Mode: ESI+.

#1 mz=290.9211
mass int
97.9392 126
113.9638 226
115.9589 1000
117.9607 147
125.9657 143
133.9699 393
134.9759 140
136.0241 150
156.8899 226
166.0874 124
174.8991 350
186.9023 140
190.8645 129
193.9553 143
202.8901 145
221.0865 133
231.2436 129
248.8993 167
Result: Likely inorganic or metal-containing ion. A better scan would help confirm this. (p = 0.74). Observed at 16.6 min.

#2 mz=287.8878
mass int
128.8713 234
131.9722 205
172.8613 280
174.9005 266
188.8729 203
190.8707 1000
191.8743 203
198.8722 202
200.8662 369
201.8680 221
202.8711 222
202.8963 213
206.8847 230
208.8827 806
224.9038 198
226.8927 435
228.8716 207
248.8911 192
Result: Ion formula probably C4H5Cl2KNO5S+. A better scan would help confirm this. Some main peaks are unassigned, so the spectrum may be mixed. Observed at 16.7 min.

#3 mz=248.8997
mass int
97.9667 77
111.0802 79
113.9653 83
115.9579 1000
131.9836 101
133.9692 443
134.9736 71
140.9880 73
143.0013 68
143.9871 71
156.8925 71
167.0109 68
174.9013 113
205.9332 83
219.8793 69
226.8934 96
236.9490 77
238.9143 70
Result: Likely inorganic or metal-containing ion. A better scan would help confirm this. (p = 0.74). Observed at 16.8 min.

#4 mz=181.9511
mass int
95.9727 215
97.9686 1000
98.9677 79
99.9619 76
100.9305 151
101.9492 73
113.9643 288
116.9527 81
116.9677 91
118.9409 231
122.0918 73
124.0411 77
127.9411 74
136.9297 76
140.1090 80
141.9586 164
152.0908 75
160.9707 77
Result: Likely inorganic or metal-containing ion. (p = 0.80). Observed at 16.9 min.

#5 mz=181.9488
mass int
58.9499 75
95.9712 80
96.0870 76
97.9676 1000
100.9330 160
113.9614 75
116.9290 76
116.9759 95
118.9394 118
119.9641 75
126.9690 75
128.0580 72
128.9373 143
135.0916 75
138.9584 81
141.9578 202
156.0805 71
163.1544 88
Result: Likely inorganic or metal-containing ion. A better scan would help confirm this. (p = 0.71). Observed at 17.0 min.

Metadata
Organisms in the study include: Homo sapiens, Rattus norvegicus
Instrument: maXis
Preparation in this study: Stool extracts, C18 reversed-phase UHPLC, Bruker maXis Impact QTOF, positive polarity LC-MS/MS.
Run details: material: stool; method: C18 RP-UHPLC, positive mode, Bruker maXis Impact
Data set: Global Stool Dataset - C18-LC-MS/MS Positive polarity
